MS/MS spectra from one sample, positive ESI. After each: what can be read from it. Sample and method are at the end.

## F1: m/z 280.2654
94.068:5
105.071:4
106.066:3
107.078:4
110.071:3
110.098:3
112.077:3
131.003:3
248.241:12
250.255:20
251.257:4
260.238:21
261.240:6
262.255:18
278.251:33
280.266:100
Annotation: Composition C18H34NO+; not identified further. Retention time: 331 s.

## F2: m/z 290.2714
71.085:5 = C5H11+
88.078:24
107.051:5
110.076:7
118.086:12 = C5H12NO2+ (loss of C11H24O)
122.081:4 = C4H12NO3+ (loss of C12H24)
242.250:100 = C15H32NO+ (loss of CH4O2)
243.250:11
272.258:5 = C16H34NO2+ (loss of H2O)
290.271:36 = C16H36NO3+ precursor
Annotation: Ion C16H36NO3+, likely [M+H]+ of C16H35NO3; structure open. Likely class: Organonitrogen compounds. (p = 0.81). Retention time: 324 s.
Possible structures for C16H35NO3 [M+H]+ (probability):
  0.46 N,N-bis(2-hydroxyethyl)dodecan-1-amine oxide, CCCCCCCCCCCC[N+]([O-])(CCO)CCO
  0.54 something else

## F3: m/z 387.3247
70.066:23 = C4H8N+
115.088:100 = C5H11N2O+
116.072:65 = C5H10NO2+
133.099:10 = C5H13N2O2+
158.083:14 = C7H12NO3+
175.018:48
176.020:8
231.080:8
275.069:14
296.294:10 = C19H38NO+ (loss of C2H5NO3)
297.299:7
331.133:30
333.290:8 = C21H37N2O+ (loss of 3 H2O)
351.305:8 = C21H39N2O2+ (loss of 2 H2O)
352.281:10
367.367:7
370.302:8
385.405:6
Annotation: Tentatively 3-hydroxyhexadecanoyl ornithine, CCCCCCCCCCCCCC(O)CC(=O)NC(CCCN)C(=O)O or a related isomer (C21H42N2O4, [M+H]+). Likely class: Carboxylic acids and derivatives. This scan alone may not settle the call. (p = 0.57). Retention time: 348 s.
Possible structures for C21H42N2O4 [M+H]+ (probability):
  0.57 3-hydroxyhexadecanoyl ornithine, CCCCCCCCCCCCCC(O)CC(=O)NC(CCCN)C(=O)O
  0.43 something else

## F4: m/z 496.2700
81.070:4 = C6H9+
83.086:4
88.041:7 = C3H6NO2+
95.087:5 = C7H11+
97.103:4 = C7H13+
98.985:10 = H4O4P+
155.012:21 = C3H8O5P+
164.987:5
173.024:11
219.209:4
237.222:7 = C16H29O+
238.229:4
311.129:7 = C12H24O7P+ (loss of C10H19NO2)
311.261:100 = C19H35O3+ (loss of C3H8NO6P)
312.264:30
313.269:6
324.256:14 = C19H34NO3+ (loss of C3H9O6P)
437.194:8 = C19H34O9P+ (loss of C3H9N)
Annotation: Tentatively the lipid LPS 16:1 (C22H42NO9P, [M+H]+). (p = 0.63). Retention time: 365 s.

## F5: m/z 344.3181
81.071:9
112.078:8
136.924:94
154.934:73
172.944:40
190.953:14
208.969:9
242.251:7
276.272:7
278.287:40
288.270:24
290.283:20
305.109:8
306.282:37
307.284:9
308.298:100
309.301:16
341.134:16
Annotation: Tentative composition C20H42NO3+. This scan alone may not settle the call. Some main peaks are unassigned, so the spectrum may be mixed. Retention time: 363 s.

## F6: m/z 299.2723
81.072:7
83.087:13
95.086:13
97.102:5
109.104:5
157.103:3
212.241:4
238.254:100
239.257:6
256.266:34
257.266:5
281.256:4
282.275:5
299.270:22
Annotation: Precursor loses HNCO to 256.266. Formula candidates: C17H35N2O2+, score 0.62. If right, neutral C17H34N2O2, [M+H]+. If C17H35N2O2+: peaks explained: 256.266 C16H34NO+, 238.254 C16H32N+, 212.241 C14H30N+, 97.102 C7H13+, 95.086 C7H11+, 83.087 C6H11+, 81.072 C6H9+. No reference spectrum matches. Retention time: 383 s.

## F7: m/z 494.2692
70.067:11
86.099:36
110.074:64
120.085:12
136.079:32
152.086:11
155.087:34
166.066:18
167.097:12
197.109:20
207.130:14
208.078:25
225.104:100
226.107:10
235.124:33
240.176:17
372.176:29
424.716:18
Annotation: Fragments with one fitting formula: 155.087 C12H11+. Formula: undetermined. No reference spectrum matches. Retention time: 240 s.

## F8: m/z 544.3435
86.096:6 = C5H12N+
104.108:21 = C5H14NO+
124.938:5
146.982:14
184.075:100
185.077:8
216.993:4
258.109:4
339.293:6 = C21H39O3+
399.274:4
437.208:20
438.214:7
455.219:38
456.221:8
483.251:21
484.249:7
485.262:6
544.342:18 = C28H51NO7P+ precursor
Annotation: Tentatively the lipid LPC 20:4 (C28H50NO7P, [M+H]+). (p = 0.69). Retention time: 388 s.

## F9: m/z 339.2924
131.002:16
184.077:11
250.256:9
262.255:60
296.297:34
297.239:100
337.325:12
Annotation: Tentative composition C21H39O3+. This scan alone may not settle the call. Some main peaks are unassigned, so the spectrum may be mixed. Retention time: 399 s.

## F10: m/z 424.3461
81.072:4
85.030:91 = C4H5O2+
86.033:4
95.089:7
109.101:4 = C8H13+
133.103:4 = C10H13+
135.118:3
137.133:3
144.104:20 = C7H14NO2+
175.150:4 = C13H19+
227.129:3
263.239:3
283.192:4 = C16H27O4+ (loss of C9H19N)
295.193:3
317.177:4
335.193:12
353.198:4
424.345:100 = C25H46NO4+ precursor
Annotation: Composition C25H46NO4+; not identified further. Likely class: Fatty Acyls. (p = 1.00). Retention time: 396 s.

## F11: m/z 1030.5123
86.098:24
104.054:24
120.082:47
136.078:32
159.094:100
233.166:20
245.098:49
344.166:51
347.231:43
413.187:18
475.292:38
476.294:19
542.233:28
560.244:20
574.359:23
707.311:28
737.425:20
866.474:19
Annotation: Fragments with one fitting formula: 136.078 C8H10NO+, 120.082 C8H10N+. Commonly read as 136.078 (tyrosine immonium), 120.082 (phenylalanine immonium), though other structures fit. Formula: undetermined. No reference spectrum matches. Retention time: 309 s.

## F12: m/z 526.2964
93.071:8 = C7H9+
95.084:7
119.087:9 = C9H11+
120.969:19 = C2H2O4P+
136.078:12 = C8H10NO+
164.013:8 = C4H7NO4P+
195.004:10
339.296:15
354.285:12 = C24H36NO+ (loss of C3H9O6P)
355.287:8 = C21H39O4+ (loss of C6H6NO3P)
361.275:11 = C23H37O3+ (loss of C4H8NO4P)
383.260:7
385.273:27
463.225:24 = C25H36O6P+ (loss of C2H9NO)
464.219:10
481.239:100 = C25H38O7P+ (loss of C2H7N)
482.241:27
524.280:13
Annotation: Composition C27H45NO7P+; not identified further. Likely class: Glycerophospholipids. This scan alone may not settle the call. (p = 0.97). Retention time: 384 s.

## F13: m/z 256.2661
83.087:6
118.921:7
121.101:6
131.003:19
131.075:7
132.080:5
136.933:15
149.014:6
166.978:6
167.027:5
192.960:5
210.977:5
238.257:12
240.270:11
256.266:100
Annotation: Composition C16H34NO+; not identified further. This scan alone may not settle the call. Retention time: 375 s.

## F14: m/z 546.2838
95.087:3
120.967:10
176.996:5
184.072:4
189.990:4
195.004:13 = C3H9NaO6P+
208.000:24 = C3H8NNaO6P+
282.038:4
339.292:53
340.297:15
379.284:8
441.238:21
442.246:4
459.251:100
460.255:24
461.257:4
475.215:5
546.283:28 = C24H46NNaO9P+ precursor
Annotation: Probably LPS 18:1, C24H46NO9P, as [M+Na]+. (p = 0.89). Retention time: 398 s.

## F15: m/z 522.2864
88.041:7 = C3H6NO2+
91.056:10 = C7H7+
98.984:8 = H4O4P+
109.102:8 = C8H13+
120.968:10 = C2H2O4P+
133.102:7 = C10H13+
155.011:14 = C3H8O5P+
173.023:21
184.074:10 = C5H15NO4P+
263.239:10 = C18H31O+
337.276:100 = C21H37O3+ (loss of C3H8NO6P)
338.280:27
339.289:12
350.269:11
361.276:7 = C23H37O3+ (loss of CH8NO6P)
383.258:7 = C18H40O6P+ (loss of C6H5NO3)
385.277:28
481.236:12
Annotation: Probably LPS 18:2, C24H44NO9P, as [M+H]+. (p = 0.78). Retention time: 378 s.

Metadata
Source: Homo sapiens
MS platform: maXis
Preparation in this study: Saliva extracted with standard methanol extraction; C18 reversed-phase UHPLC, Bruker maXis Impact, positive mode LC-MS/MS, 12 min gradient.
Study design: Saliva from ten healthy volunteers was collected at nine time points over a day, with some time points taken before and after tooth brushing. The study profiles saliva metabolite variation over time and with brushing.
Treatment: before tooth brushing
Material: saliva
Extract: methanol
Time: time point 1
Dataset: SEED - Saliva Metabolomics
Tags: SEED, Saliva
